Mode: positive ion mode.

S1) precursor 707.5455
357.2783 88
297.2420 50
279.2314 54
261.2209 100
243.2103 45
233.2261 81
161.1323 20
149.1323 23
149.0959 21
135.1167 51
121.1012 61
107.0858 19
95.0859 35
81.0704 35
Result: Ion formula probably C42H75O8+. RT 387 s.
Peak formulas, by exact mass: 81.0704 C6H9+; 95.0859 C7H11+; 107.0858 C8H11+; 121.1012 C9H13+; 135.1167 C10H15+; 149.0959 C10H13O+; 149.1323 C11H17+; 161.1323 C12H17+; 233.2261 C17H29+; 243.2103 C18H27+; 261.2209 C18H29O+; 279.2314 C18H31O2+; 297.2420 C18H33O3+; 357.2783 C24H37O2+

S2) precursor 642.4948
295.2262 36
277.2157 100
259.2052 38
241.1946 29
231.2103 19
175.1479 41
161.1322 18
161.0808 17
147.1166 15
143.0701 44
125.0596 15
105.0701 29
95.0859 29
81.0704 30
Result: Ion formula probably C36H68NO8+. This ion alone may not settle the call. RT 377 s.
Peak formulas, by exact mass: 81.0704 C6H9+; 95.0859 C7H11+; 105.0701 C8H9+; 125.0596 C7H9O2+; 143.0701 C7H11O3+; 147.1166 C11H15+; 161.0808 C7H13O4+; 161.1322 C12H17+; 175.1479 C13H19+; 231.2103 C17H27+; 241.1946 C18H25+; 259.2052 C18H27O+; 277.2157 C18H29O2+; 295.2262 C18H31O3+

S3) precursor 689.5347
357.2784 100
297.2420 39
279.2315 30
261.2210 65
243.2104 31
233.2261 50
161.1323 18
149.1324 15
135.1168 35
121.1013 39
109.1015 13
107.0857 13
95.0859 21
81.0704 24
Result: Ranked ion formulas (unconfirmed): C42H73O7+ (100% of fragment height). The first would be C42H72O7 as [M+H]+. Under C42H73O7+: fragments: 357.2784 C24H37O2+, 297.2420 C18H33O3+, 279.2315 C18H31O2+, 261.2210 C18H29O+, 243.2104 C18H27+, 233.2261 C17H29+, 161.1323 C12H17+, 149.1324 C11H17+, 135.1168 C10H15+, 121.1013 C9H13+, 109.1015 C8H13+, 107.0857 C8H11+, 95.0859 C7H11+, 81.0704 C6H9+. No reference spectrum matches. RT 389 s.

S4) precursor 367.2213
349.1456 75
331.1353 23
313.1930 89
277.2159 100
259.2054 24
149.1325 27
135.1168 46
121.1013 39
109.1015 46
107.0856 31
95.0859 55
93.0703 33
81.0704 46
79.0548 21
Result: By mass alone: 149.1325 C11H17+, 135.1168 C10H15+, 121.1013 C9H13+, 109.1015 C8H13+, 107.0856 C8H11+, 95.0859 C7H11+, 93.0703 C7H9+, 81.0704 C6H9+, 79.0548 C6H7+. No formula scored well. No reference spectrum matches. RT 331 s.

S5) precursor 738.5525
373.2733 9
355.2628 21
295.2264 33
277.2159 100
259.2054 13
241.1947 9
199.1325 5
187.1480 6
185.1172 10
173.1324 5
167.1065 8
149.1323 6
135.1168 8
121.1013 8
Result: Ranked ion formulas (unconfirmed): C42H76NO9+ (100% of fragment height). The first would be C42H75NO9 as [M+H]+. Under C42H76NO9+: assigned ions: 373.2733 C24H37O3+, 355.2628 C24H35O2+, 295.2264 C18H31O3+, 277.2159 C18H29O2+, 259.2054 C18H27O+, 241.1947 C18H25+, 199.1325 C11H19O3+, 187.1480 C14H19+, 185.1172 C10H17O3+, 173.1324 C13H17+, 167.1065 C10H15O2+, 149.1323 C11H17+, 135.1168 C10H15+, 121.1013 C9H13+. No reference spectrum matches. RT 363 s.

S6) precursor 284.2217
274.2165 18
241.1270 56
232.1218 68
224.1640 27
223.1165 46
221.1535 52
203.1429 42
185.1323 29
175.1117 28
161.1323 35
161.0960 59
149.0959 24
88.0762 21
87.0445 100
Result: Ion formula probably C16H30NO3+. RT 338 s.
Peak formulas, by exact mass: 87.0445 C4H7O2+; 88.0762 C4H10NO+; 149.0959 C10H13O+; 185.1323 C14H17+; 203.1429 C14H19O+; 221.1535 C14H21O2+; 224.1640 C13H22NO2+

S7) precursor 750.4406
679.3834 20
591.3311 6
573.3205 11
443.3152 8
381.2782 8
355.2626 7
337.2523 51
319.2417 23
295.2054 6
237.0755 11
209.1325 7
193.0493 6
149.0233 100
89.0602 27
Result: By mass alone: 89.0602 C4H9O2+. Often a marker: 89.0602 (polyethylene glycol unit); isomers are possible. No formula scored well. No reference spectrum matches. RT 385 s.

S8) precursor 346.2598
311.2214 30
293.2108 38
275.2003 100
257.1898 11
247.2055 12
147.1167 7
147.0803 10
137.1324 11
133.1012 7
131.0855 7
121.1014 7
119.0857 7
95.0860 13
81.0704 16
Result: Tentatively the lipid FA 18:2;O3 (C18H32O5, [M+NH4]+). RT 347 s.
Peak formulas, by exact mass: 81.0704 C6H9+; 95.0860 C7H11+; 119.0857 C9H11+; 121.1014 C9H13+; 131.0855 C10H11+; 133.1012 C10H13+; 137.1324 C10H17+; 147.0803 C10H11O+; 147.1167 C11H15+; 247.2055 C17H27O+; 257.1898 C18H25O+; 275.2003 C18H27O2+; 293.2108 C18H29O3+; 311.2214 C18H31O4+

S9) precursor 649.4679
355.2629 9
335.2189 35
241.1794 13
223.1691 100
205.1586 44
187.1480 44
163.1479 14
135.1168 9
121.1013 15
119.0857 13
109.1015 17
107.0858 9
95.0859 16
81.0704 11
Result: Ion formula probably C38H65O8+. RT 358 s.
Peak formulas, by exact mass: 81.0704 C6H9+; 95.0859 C7H11+; 107.0858 C8H11+; 109.1015 C8H13+; 119.0857 C9H11+; 121.1013 C9H13+; 135.1168 C10H15+; 163.1479 C12H19+; 187.1480 C14H19+; 205.1586 C14H21O+; 223.1691 C14H23O2+; 241.1794 C14H25O3+; 355.2629 C24H35O2+

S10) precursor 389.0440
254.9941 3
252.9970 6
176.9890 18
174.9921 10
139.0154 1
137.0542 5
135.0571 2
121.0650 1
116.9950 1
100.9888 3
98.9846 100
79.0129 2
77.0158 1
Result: Ion formula probably C14H15N4NaO4PS+. RT 388 s.

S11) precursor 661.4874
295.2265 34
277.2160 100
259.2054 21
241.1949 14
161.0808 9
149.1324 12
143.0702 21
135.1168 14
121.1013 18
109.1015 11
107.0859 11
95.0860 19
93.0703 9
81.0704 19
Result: Ion formula probably C36H69O10+. RT 307 s.
Peak formulas, by exact mass: 81.0704 C6H9+; 93.0703 C7H9+; 95.0860 C7H11+; 107.0859 C8H11+; 109.1015 C8H13+; 121.1013 C9H13+; 135.1168 C10H15+; 143.0702 C7H11O3+; 149.1324 C11H17+; 161.0808 C7H13O4+; 241.1949 C18H25+; 259.2054 C18H27O+; 277.2160 C18H29O2+; 295.2265 C18H31O3+

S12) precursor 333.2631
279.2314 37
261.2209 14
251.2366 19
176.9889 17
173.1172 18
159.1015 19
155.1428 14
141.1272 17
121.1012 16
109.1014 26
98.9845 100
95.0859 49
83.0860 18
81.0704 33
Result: Ion formula probably C18H37O5+. RT 372 s.
Peak formulas, by exact mass: 81.0704 C6H9+; 83.0860 C6H11+; 95.0859 C7H11+; 109.1014 C8H13+; 121.1012 C9H13+; 141.1272 C9H17O+; 155.1428 C10H19O+; 159.1015 C8H15O3+; 173.1172 C9H17O3+; 251.2366 C17H31O+; 261.2209 C18H29O+; 279.2314 C18H31O2+
Candidates for C18H36O5 [M+H]+, with the chance of each: Isophloionolic acid, O=C(O)CCCCCCCC(O)C(O)CCCCCCCCO (0.13); 9,10,12-trihydroxyoctadecanoic acid, CCCCCCC(O)CC(O)C(O)CCCCCCCC(=O)O (0.05); not listed (0.82)

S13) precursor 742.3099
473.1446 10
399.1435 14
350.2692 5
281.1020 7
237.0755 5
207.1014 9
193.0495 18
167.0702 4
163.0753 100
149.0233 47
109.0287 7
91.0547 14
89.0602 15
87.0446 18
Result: By mass alone: 109.0287 C6H5O2+, 91.0547 C7H7+, 89.0602 C4H9O2+, 87.0446 C4H7O2+. Often a marker: 89.0602 (polyethylene glycol unit); isomers are possible. No formula scored well. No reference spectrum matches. RT 383 s.

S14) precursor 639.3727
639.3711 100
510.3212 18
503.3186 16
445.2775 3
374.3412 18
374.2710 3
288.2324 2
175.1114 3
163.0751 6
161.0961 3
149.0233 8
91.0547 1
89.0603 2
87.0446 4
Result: By mass alone: 91.0547 C7H7+, 89.0603 C4H9O2+, 87.0446 C4H7O2+. No formula scored well. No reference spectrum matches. RT 383 s.

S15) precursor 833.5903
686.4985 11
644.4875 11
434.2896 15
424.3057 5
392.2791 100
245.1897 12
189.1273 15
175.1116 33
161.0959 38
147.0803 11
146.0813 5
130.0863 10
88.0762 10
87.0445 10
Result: By mass alone: 130.0863 C6H12NO2+, 88.0762 C4H10NO+, 87.0445 C4H7O2+. No formula scored well. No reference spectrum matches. RT 383 s.

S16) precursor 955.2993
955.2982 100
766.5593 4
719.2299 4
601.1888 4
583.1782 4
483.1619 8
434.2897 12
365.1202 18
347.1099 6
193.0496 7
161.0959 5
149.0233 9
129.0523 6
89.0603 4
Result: By mass alone: 89.0603 C4H9O2+. Often a marker: 89.0603 (polyethylene glycol unit); isomers are possible. No formula scored well. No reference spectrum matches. RT 393 s.

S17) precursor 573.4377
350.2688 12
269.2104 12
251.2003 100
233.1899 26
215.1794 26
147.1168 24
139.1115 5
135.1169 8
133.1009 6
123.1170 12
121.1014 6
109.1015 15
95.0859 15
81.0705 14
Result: By mass alone: 147.1168 C11H15+, 139.1115 C9H15O+, 135.1169 C10H15+, 133.1009 C10H13+, 123.1170 C9H15+, 121.1014 C9H13+, 109.1015 C8H13+, 95.0859 C7H11+, 81.0705 C6H9+. Ranked ion formulas (unconfirmed): C32H61O8+ (92% of fragment height); C33H57N4O4+ (97% of fragment height). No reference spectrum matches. RT 323 s.

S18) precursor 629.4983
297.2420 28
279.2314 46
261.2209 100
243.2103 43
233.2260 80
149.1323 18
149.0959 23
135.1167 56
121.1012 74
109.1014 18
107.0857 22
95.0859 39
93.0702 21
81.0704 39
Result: Ion formula probably C36H69O8+. RT 386 s.
Peak formulas, by exact mass: 81.0704 C6H9+; 93.0702 C7H9+; 95.0859 C7H11+; 107.0857 C8H11+; 109.1014 C8H13+; 121.1012 C9H13+; 135.1167 C10H15+; 149.0959 C10H13O+; 149.1323 C11H17+; 233.2260 C17H29+; 243.2103 C18H27+; 261.2209 C18H29O+; 279.2314 C18H31O2+; 297.2420 C18H33O3+

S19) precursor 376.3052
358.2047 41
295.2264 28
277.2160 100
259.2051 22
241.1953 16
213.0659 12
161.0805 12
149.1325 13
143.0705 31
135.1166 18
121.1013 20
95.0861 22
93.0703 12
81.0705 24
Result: Ion formula probably C20H42NO5+. RT 302 s.
Peak formulas, by exact mass: 81.0705 C6H9+; 93.0703 C7H9+; 95.0861 C7H11+; 121.1013 C9H13+; 135.1166 C10H15+; 143.0705 C7H11O3+; 149.1325 C11H17+; 161.0805 C7H13O4+; 259.2051 C18H27O+; 277.2160 C18H29O2+; 295.2264 C18H31O3+
Candidates for C20H38O5 [M+NH4]+, with the chance of each: 13,14-dihydro Prostaglandin F1-alpha, CCCCCC(O)CCC1C(O)CC(O)C1CCCCCCC(=O)O (0.07); 9,13-dihydroxy-12-ethoxy-10-octadecenoic acid, CCCCCC(O)C(C=CC(O)CCCCCCCC(=O)O)OCC (0.06); not listed (0.87)

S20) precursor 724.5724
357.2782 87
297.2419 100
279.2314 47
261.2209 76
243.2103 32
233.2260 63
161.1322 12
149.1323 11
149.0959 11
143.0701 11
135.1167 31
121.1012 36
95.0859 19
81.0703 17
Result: Ranked ion formulas (unconfirmed): C42H78NO8+ (100% of fragment height). The first would be C42H77NO8 as [M+H]+. Under C42H78NO8+: fragment formulas: 357.2782 C24H37O2+, 297.2419 C18H33O3+, 279.2314 C18H31O2+, 261.2209 C18H29O+, 243.2103 C18H27+, 233.2260 C17H29+, 161.1322 C12H17+, 149.1323 C11H17+, 149.0959 C10H13O+, 143.0701 C7H11O3+, 135.1167 C10H15+, 121.1012 C9H13+, 95.0859 C7H11+, 81.0703 C6H9+. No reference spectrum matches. RT 387 s.

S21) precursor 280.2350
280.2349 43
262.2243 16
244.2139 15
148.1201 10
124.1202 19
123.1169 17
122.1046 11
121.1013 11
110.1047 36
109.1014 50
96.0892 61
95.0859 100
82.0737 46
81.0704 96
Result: Precursor loses H2O to 262.2243, 2 H2O to 244.2139. No formula scored well. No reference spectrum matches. RT 346 s.

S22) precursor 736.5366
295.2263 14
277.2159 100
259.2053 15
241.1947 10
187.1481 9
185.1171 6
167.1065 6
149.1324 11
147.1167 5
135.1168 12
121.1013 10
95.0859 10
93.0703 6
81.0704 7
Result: Ranked ion formulas (unconfirmed): C42H74NO9+ (100% of fragment height). The first would be C42H73NO9 as [M+H]+. Under C42H74NO9+: main product ions: 295.2263 C18H31O3+, 277.2159 C18H29O2+, 259.2053 C18H27O+, 241.1947 C18H25+, 187.1481 C14H19+, 185.1171 C10H17O3+, 167.1065 C10H15O2+, 149.1324 C11H17+, 147.1167 C11H15+, 135.1168 C10H15+, 121.1013 C9H13+, 95.0859 C7H11+, 93.0703 C7H9+, 81.0704 C6H9+. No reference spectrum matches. RT 342 s.

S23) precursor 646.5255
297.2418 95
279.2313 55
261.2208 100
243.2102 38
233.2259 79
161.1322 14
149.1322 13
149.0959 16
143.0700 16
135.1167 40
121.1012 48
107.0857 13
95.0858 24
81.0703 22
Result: Ion formula probably C36H72NO8+. This ion alone may not settle the call. RT 386 s.
Peak formulas, by exact mass: 81.0703 C6H9+; 95.0858 C7H11+; 107.0857 C8H11+; 121.1012 C9H13+; 135.1167 C10H15+; 143.0700 C7H11O3+; 149.0959 C10H13O+; 149.1322 C11H17+; 161.1322 C12H17+; 233.2259 C17H29+; 243.2102 C18H27+; 261.2208 C18H29O+; 279.2313 C18H31O2+; 297.2418 C18H33O3+

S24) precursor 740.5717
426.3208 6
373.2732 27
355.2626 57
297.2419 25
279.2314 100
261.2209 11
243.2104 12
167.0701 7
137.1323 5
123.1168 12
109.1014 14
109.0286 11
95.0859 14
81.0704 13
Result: By mass alone: 137.1323 C10H17+, 123.1168 C9H15+, 109.1014 C8H13+, 109.0286 C6H5O2+, 95.0859 C7H11+, 81.0704 C6H9+. No formula scored well. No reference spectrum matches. RT 358 s.

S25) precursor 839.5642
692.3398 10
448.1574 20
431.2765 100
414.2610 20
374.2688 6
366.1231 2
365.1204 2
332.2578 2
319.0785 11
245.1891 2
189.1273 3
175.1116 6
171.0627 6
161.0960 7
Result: Ion formula probably C48H80NaO10+. RT 365 s.
Peak formulas, by exact mass: 161.0960 C11H13O+; 171.0627 C6H12NaO4+; 175.1116 C12H15O+; 319.0785 C14H16NaO7+; 414.2610 C22H38O7+•; 431.2765 C24H40NaO5+

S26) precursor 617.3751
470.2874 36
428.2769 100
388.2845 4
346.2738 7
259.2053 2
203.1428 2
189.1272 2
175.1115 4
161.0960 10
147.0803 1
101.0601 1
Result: Ion formula probably C32H54N2NaO8+. This ion alone may not settle the call. RT 355 s.
Peak formulas, by exact mass: 161.0960 C11H13O+; 175.1115 C12H15O+; 346.2738 C22H36NO2+; 428.2769 C24H39NNaO4+; 470.2874 C26H41NNaO5+

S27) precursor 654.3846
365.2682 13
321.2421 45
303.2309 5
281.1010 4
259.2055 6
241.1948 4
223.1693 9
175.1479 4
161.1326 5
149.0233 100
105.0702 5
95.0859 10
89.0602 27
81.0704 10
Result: Ranked ion formulas (unconfirmed): C34H56NO11+ (100% of fragment height). The first would be C34H52O11 as [M+NH4]+. Under C34H56NO11+: peaks explained: 365.2682 C22H37O4+, 321.2421 C20H33O3+, 303.2309 C20H31O2+, 281.1010 C14H17O6+, 259.2055 C18H27O+, 241.1948 C18H25+, 223.1693 C14H23O2+, 175.1479 C13H19+, 161.1326 C12H17+, 149.0233 C8H5O3+, 105.0702 C8H9+, 95.0859 C7H11+, 89.0602 C4H9O2+, 81.0704 C6H9+. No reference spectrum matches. RT 394 s.

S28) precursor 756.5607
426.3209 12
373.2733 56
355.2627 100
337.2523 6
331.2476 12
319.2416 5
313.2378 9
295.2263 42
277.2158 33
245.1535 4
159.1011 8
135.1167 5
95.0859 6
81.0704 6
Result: Ranked ion formulas (unconfirmed): C42H78NO10+ (100% of fragment height). The first would be C42H77NO10 as [M+H]+. Under C42H78NO10+: peaks explained: 426.3209 C24H44NO5+, 373.2733 C24H37O3+, 355.2627 C24H35O2+, 337.2523 C24H33O+, 331.2476 C18H35O5+, 319.2416 C24H31+, 313.2378 C18H33O4+, 295.2263 C18H31O3+, 277.2158 C18H29O2+, 245.1535 C16H21O2+, 159.1011 C8H15O3+, 135.1167 C10H15+, 95.0859 C7H11+, 81.0704 C6H9+. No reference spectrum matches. RT 360 s.

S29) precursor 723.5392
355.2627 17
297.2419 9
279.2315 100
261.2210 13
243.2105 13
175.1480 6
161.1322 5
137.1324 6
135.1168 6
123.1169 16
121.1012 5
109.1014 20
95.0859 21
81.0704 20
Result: Ranked ion formulas (unconfirmed): C42H75O9+ (100% of fragment height). The first would be C42H74O9 as [M+H]+. Under C42H75O9+: main product ions: 355.2627 C24H35O2+, 297.2419 C18H33O3+, 279.2315 C18H31O2+, 261.2210 C18H29O+, 243.2105 C18H27+, 175.1480 C13H19+, 161.1322 C12H17+, 137.1324 C10H17+, 135.1168 C10H15+, 123.1169 C9H15+, 121.1012 C9H13+, 109.1014 C8H13+, 95.0859 C7H11+, 81.0704 C6H9+. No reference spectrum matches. RT 360 s.

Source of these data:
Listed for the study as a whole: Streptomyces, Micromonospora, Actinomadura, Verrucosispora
Mass spectrometer: Q Exactive
Preparation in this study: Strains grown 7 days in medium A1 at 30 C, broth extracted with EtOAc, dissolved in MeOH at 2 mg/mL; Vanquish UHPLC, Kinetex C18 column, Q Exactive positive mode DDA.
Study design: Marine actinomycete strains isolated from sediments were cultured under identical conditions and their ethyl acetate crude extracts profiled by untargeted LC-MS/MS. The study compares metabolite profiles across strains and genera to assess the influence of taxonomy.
Medium: medium A1
Method: Q Exactive, C18, positive mode
Strain: PTE-013
Material: bacterial culture crude extract
Extract: ethyl acetate
Time: 7 days
Study: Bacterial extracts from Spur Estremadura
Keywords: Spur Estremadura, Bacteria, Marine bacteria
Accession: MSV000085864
